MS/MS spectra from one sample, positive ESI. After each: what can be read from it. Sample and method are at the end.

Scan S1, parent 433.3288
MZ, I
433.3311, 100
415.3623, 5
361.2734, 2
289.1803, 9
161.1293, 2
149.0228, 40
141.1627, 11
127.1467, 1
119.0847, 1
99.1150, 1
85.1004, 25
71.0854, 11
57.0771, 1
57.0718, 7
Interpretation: C27H45O4+; most likely C27H44O4 as [M+H]+. No structure assigned. RT = 307 s.
Chance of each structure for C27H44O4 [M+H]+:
  2-O-decyl 1-O-nonyl benzene-1,2-dicarboxylate, CCCCCCCCCCOC(=O)c1ccccc1C(=O)OCCCCCCCCC, p=0.30
  CC(C)CCCCCCCOC(=O)c1ccccc1C(=O)OCCCCCCC(C)C, p=0.03
  CC(CCCOC(=O)c1ccccc1C(=O)OCCC(C)CC(C)(C)C)CC(C)(C)C (in silico), p=0.03
  something else, p=0.64
Fragment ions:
  71.0854 = C5H11+
  85.1004 = C6H13+
  141.1627 = C10H21+
  149.0228 = C8H5O3+
  289.1803 = C18H25O3+
  361.2734 = C23H37O3+ (C4H8O lost)
  433.3311 = C27H45O4+ precursor

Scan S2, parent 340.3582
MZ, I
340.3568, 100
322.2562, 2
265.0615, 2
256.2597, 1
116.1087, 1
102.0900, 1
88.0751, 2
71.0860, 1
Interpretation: Ion formula probably C22H46NO+. RT = 311 s

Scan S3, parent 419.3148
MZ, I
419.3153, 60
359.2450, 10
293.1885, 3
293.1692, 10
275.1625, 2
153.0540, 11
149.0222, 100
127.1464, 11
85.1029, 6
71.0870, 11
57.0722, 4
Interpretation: Ion formula probably C26H43O4+. Another ion of the same compound would help confirm this. RT = 310 s.
Fragment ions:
  149.0222 = C8H5O3+
  153.0540 = C8H9O3+
  419.3153 = C26H43O4+ precursor

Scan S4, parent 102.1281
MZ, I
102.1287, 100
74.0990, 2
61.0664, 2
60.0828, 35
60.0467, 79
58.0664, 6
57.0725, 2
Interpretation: Ion formula probably C6H16N+. RT = 299 s

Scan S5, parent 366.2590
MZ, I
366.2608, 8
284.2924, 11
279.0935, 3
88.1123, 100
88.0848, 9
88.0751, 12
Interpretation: By mass alone: 88.1123 C5H14N+, 88.0751 C4H10NO+. Candidate ion formulas, none certain: C16H36N3O6+ (59% of fragment height). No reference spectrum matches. RT = 309 s

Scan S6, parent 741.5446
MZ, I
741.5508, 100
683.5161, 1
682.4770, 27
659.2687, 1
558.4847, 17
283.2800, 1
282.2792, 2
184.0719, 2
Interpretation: Ion formula probably C39H77N2NaO7P+. The selected precursor is its M+2 isotope peak. RT = 295 s

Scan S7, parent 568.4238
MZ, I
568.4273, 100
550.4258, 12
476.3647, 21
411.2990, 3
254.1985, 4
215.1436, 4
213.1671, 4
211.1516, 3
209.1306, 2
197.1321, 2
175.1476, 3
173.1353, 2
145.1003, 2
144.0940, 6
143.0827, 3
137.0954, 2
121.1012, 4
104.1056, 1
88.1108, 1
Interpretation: By mass alone: 145.1003 C11H13+, 121.1012 C9H13+. No confident formula. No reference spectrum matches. RT = 305 s

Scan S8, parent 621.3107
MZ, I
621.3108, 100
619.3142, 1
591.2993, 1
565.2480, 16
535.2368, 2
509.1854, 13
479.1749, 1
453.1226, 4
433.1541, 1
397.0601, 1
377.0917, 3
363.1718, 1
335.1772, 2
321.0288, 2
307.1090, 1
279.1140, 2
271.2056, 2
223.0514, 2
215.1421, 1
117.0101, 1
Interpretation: C33H51O7P2+; most likely C33H50O7P2 as [M+H]+. No structure assigned. RT = 297 s.
Chance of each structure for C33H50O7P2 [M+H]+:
  CC(C)(C)c1ccc(OP2OCC3(CO2)COP(=O)(Oc2ccc(C(C)(C)C)cc2C(C)(C)C)OC3)c(C(C)(C)C)c1, p=0.30
  CC(C)(C)c1ccc(OP2(=O)OCC3(CO2)COP(=O)(c2ccc(C(C)(C)C)cc2C(C)(C)C)OC3)c(C(C)(C)C)c1 (in silico), p=0.04
  something else, p=0.66
Fragment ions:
  215.1421 = C15H19O+
  223.0514 = C11H12O3P+
  271.2056 = C19H27O+
  279.1140 = C15H20O3P+
  363.1718 = C20H28O4P+
  377.0917 = C15H23O7P2+
  397.0601 = C17H19O7P2+
  433.1541 = C19H31O7P2+
  453.1226 = C21H27O7P2+
  479.1749 = C24H33O6P2+
  509.1854 = C25H35O7P2+
  535.2368 = C28H41O6P2+ (C5H10O lost)
  565.2480 = C29H43O7P2+ (C4H8 lost)
  591.2993 = C32H49O6P2+ (CH2O lost)
  621.3108 = C33H51O7P2+ precursor

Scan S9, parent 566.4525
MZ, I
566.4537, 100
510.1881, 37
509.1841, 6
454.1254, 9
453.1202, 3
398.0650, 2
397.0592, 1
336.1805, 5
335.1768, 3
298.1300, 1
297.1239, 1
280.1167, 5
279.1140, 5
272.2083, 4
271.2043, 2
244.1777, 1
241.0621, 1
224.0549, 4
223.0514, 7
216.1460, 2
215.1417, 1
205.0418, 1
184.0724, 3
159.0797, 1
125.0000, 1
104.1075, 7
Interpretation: Ion formula probably C30H65NO6P+. RT = 288 s

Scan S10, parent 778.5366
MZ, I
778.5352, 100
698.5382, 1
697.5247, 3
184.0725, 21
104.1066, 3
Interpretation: Likely the lipid PC 36:6 (C44H76NO8P, [M+H]+). RT = 311 s.
Fragment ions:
  104.1066 = C5H14NO+
  184.0725 = C5H15NO4P+
  778.5352 = C44H77NO8P+ precursor

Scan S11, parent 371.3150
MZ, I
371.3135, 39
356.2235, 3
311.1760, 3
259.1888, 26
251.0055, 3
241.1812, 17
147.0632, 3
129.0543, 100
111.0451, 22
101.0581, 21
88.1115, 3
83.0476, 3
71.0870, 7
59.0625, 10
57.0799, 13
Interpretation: The ion is C22H43O4+. A better scan would help confirm this. RT = 304 s.
Fragment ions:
  129.0543 = C6H9O3+
  259.1888 = C14H27O4+
  371.3135 = C22H43O4+ precursor

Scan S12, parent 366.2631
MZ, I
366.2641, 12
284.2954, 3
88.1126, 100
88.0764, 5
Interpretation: Ion formula probably C21H36NO4+. RT = 300 s.
Fragment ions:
  88.0764 = C4H10NO+
  88.1126 = C5H14N+
  366.2641 = C21H36NO4+ precursor

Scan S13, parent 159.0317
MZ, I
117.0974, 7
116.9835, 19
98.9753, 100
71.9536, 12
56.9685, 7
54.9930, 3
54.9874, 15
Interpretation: Reads as inorganic or metal-containing ion. RT = 306 s

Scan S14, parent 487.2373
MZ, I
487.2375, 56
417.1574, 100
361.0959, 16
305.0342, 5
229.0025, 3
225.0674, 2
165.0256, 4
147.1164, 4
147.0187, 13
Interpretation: C24H41O6P2+; most likely C24H40O6P2 as [M+H]+. No structure assigned. RT = 310 s.
Chance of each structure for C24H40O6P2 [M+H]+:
  CC(C)(C)COP1OCC2(CO1)COP(Oc1ccc(C(C)(C)C)cc1C(C)(C)C)OC2 (in silico), p=0.20
  something else, p=0.80
Fragment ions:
  147.1164 = C11H15+
  305.0342 = C11H15O6P2+
  361.0959 = C15H23O6P2+
  417.1574 = C19H31O6P2+ (C5H10 lost)
  487.2375 = C24H41O6P2+ precursor

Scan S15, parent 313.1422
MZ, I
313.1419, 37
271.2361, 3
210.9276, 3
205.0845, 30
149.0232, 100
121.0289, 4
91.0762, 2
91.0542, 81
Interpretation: Likely Benzyl butyl phthalate, CCCCOC(=O)c1ccccc1C(=O)OCc1ccccc1 or a close isomer (C19H20O4, [M+H]+). Class: Benzene and substituted derivatives. RT = 304 s.
Chance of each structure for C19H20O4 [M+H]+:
  Benzyl butyl phthalate, CCCCOC(=O)c1ccccc1C(=O)OCc1ccccc1, p=0.45
  something else, p=0.55
Fragment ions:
  91.0542 = C7H7+
  149.0232 = C8H5O3+
  205.0845 = C12H13O3+
  313.1419 = C19H21O4+ precursor

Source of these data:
Organism or sample type: Homo sapiens
Preparation in this study: Serum lipid extraction.
Sample metadata: clinical group: secondary progressive multiple sclerosis; method: LC-QTOF positive mode; material: serum
Dataset: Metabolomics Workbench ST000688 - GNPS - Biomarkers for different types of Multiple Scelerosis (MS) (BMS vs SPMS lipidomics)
